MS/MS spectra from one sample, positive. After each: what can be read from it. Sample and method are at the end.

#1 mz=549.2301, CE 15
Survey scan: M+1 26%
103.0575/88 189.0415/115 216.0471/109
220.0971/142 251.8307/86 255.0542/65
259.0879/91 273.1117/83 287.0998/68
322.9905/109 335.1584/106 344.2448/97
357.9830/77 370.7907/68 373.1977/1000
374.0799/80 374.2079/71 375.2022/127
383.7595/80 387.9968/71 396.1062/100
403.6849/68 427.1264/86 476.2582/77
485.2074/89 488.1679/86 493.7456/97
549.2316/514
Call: Tentative composition C26H38NaO11+. A better scan would help confirm this. Estimated probability 0.74. RT 4.2 min.
Assigned peaks: 287.0998 = C9H19O10+ | 373.1977 = C20H30NaO5+ | 427.1264 = C19H23O11+ | 549.2316 = precursor

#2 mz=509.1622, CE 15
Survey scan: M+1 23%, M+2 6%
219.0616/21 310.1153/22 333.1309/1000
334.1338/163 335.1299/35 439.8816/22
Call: Tentative composition C22H30NaO12+. A better scan would help confirm this. Estimated probability 0.72. RT 4.3 min.
Assigned peaks: 333.1309 = C16H22NaO6+

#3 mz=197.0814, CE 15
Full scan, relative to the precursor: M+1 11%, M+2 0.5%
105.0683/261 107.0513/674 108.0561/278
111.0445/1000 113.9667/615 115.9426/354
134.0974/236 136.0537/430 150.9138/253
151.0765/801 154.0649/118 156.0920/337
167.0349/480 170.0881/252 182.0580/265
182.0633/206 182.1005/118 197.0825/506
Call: Ion formula C10H13O4+; adduct and structure open. Much of the strong signal is not assigned to this ion. RT 4.3 min.

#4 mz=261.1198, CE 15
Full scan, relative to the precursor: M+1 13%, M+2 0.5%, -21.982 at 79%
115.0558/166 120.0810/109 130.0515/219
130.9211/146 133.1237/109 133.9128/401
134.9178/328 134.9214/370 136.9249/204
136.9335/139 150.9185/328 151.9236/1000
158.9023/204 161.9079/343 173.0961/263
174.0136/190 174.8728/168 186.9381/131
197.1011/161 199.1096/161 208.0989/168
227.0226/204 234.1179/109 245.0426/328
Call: Ion formula C12H18N2NaO3+; adduct and structure open. Another ion of the same compound would help confirm this. Much of the strong signal is not assigned to this ion. RT 4.3 min.

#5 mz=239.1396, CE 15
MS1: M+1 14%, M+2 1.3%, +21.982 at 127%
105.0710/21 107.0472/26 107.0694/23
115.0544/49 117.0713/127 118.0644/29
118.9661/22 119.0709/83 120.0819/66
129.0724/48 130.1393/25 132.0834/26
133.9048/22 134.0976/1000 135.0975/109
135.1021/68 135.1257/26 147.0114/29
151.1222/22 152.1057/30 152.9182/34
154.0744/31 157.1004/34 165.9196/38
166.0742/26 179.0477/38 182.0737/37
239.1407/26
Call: C12H19N2O3+; most likely C12H18N2O3 as [M+H]+. No structure assigned. Class: Carboxylic acids and derivatives. Estimated probability 0.90. RT 4.3 min.
Assigned peaks: 115.0544 = C9H7+ | 117.0713 = C9H9+ | 119.0709 = C5H11O3+ | 120.0819 = C8H10N+ | 134.0976 = C9H12N+ | 239.1407 = precursor
Possible structures for C12H18N2O3 [M+H]+ (probability): 0.21 CC(=O)NC(CCCCn1cccc1)C(=O)O (in silico) | 0.79 not listed

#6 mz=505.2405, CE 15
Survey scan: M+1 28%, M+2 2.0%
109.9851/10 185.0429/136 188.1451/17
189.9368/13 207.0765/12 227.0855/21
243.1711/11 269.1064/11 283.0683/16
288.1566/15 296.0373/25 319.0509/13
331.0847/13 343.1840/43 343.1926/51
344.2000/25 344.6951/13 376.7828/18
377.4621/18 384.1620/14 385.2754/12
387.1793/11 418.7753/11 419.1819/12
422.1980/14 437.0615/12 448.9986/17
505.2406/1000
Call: Tentative composition C25H38NaO9+. Estimated probability 0.61. RT 4.3 min.
Assigned peaks: 185.0429 = C6H10NaO5+ | 207.0765 = C13H12NaO+ | 227.0855 = C18H11+ | 243.1711 = C15H24NaO+ | 343.1926 = C21H27O4+ | 505.2406 = precursor

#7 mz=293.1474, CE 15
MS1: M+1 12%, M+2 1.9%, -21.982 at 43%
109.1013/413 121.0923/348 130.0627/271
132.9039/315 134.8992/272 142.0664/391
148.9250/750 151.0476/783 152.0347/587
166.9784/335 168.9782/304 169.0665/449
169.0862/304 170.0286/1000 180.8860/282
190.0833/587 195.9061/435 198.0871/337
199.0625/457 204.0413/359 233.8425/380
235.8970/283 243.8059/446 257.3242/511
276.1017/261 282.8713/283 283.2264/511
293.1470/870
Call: Ion formula C13H22N2NaO4+; adduct and structure open. A better scan would help confirm this. Much of the strong signal is not assigned to this ion. RT 4.4 min.

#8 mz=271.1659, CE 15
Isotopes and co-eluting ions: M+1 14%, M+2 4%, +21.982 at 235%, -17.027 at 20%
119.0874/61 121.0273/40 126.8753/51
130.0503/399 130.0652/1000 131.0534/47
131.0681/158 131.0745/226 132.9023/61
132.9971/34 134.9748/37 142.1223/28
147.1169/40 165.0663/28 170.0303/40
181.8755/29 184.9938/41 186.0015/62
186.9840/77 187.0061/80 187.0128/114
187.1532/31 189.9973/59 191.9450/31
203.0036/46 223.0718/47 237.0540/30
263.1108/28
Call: C13H23N2O4+; most likely C13H22N2O4 as [M+H]+. No structure assigned. Class: Carboxylic acids and derivatives. A better scan would help confirm this. Estimated probability 0.78. RT 4.4 min.
Assigned peaks: 121.0273 = C7H5O2+ | 130.0503 = C5H8NO3+ | 130.0652 = C9H8N+ | 147.1169 = C11H15+

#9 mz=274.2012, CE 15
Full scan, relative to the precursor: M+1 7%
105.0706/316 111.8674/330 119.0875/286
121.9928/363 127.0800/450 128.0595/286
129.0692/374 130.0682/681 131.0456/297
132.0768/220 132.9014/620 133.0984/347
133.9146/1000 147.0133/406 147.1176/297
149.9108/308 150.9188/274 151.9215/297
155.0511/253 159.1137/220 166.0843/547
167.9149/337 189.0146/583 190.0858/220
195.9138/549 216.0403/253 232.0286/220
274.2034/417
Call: Tentative composition C14H28NO4+. The call may need more than this one scan. Much of the strong signal is not assigned to this ion. RT 4.4 min.

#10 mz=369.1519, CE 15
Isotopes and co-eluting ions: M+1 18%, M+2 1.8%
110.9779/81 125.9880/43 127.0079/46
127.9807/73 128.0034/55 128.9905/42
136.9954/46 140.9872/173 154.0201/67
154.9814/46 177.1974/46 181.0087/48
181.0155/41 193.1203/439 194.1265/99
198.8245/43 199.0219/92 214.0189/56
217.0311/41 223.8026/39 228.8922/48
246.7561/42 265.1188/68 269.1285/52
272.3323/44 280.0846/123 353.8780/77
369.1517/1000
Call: Tentative composition C16H26NaO8+. A better scan would help confirm this. RT 4.5 min.

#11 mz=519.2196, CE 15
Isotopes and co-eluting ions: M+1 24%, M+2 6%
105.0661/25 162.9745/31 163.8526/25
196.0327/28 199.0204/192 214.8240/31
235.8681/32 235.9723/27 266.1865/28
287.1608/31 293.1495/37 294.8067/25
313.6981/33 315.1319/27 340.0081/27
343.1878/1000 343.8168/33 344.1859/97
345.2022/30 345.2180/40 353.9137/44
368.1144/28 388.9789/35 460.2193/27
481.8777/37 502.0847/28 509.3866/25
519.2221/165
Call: C25H36NaO10+; most likely C25H36O10 as [M+Na]+. No structure assigned. Estimated probability 0.86. RT 4.5 min.
Assigned peaks: 199.0204 = C6H8NaO6+ | 343.1878 = C19H28NaO4+ | 519.2221 = precursor

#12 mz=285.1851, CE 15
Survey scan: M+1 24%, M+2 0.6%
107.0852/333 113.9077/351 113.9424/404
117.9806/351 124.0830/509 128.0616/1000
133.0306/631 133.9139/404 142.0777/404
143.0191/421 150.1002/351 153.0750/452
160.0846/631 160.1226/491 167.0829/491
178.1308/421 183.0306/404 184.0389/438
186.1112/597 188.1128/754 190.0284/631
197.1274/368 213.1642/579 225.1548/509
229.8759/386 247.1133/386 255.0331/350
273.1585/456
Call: Tentative composition C19H25O2+. Another ion of the same compound would help confirm this. Much of the strong signal is not assigned to this ion. RT 4.5 min.

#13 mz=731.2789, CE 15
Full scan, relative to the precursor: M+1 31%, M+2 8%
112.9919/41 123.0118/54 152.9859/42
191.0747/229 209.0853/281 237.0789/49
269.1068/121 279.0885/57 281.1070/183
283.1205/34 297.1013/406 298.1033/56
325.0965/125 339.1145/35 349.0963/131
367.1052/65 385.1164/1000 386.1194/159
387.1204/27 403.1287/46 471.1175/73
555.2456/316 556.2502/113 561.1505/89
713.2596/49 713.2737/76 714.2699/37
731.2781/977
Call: Neutral losses: C6H8O6 to 555.2456. Tentative formulas, best first: C39H43N2O12+ (score 0.23, explains 94%). RT 4.5 min.

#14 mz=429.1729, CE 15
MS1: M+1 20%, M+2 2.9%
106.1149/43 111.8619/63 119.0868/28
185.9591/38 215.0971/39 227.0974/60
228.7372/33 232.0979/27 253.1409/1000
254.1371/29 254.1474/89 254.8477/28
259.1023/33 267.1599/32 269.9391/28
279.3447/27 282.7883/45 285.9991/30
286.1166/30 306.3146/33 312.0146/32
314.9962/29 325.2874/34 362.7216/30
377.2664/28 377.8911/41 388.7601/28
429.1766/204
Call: Ion formula C18H30NaO10+; adduct and structure open. A better scan would help confirm this. Estimated probability 0.96. RT 4.6 min.
Assigned peaks: 253.1409 = C12H22NaO4+ | 429.1766 = precursor

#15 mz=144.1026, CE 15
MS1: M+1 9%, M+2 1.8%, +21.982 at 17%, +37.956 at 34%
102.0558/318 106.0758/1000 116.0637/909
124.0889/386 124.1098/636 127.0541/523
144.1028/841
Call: Tentative composition C7H14NO2+. A better scan would help confirm this. Much of the strong signal is not assigned to this ion. RT 4.6 min.

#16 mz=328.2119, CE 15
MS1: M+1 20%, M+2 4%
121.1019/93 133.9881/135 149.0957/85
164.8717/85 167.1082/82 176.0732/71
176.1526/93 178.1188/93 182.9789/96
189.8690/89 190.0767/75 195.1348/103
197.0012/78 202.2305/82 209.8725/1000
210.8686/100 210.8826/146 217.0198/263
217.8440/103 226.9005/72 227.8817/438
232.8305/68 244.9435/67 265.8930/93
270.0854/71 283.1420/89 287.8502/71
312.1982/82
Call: Small ions: 121.1019 C9H13+. RT 4.9 min.

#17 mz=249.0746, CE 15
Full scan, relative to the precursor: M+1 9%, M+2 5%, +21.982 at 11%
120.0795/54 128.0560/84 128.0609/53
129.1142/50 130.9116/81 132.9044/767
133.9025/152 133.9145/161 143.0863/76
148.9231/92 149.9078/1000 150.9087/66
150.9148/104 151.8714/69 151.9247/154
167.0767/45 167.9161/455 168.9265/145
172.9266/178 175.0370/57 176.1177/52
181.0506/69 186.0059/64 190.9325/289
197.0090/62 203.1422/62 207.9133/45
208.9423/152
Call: Tentative composition C13H13O5+. Possibly formed in the source. Much of the strong signal is not assigned to this ion. RT 5.0 min.

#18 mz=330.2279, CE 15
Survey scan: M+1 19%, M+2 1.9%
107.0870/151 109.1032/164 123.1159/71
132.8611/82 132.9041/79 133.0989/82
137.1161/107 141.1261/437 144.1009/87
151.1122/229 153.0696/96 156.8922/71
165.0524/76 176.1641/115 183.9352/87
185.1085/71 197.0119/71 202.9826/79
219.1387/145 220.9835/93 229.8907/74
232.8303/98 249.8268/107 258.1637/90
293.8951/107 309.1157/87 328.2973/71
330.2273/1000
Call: Tentative composition C17H32NO5+. A better scan would help confirm this. RT 5.1 min.

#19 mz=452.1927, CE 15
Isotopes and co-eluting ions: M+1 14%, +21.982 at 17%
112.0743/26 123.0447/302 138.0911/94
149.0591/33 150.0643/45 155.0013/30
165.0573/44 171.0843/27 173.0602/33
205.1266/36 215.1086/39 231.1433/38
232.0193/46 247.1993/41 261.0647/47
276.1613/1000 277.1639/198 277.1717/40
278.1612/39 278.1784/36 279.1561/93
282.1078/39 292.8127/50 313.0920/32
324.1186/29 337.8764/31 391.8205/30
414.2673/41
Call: C22H30NO9+; most likely C22H29NO9 as [M+H]+. No structure assigned. Class: Organooxygen compounds. A better scan would help confirm this. Estimated probability 0.87. RT 5.1 min.
Assigned peaks: 123.0447 = C7H7O2+ | 138.0911 = C8H12NO+ | 276.1613 = C16H22NO3+

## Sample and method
Acquired on: Waters SYNAPT G2-S
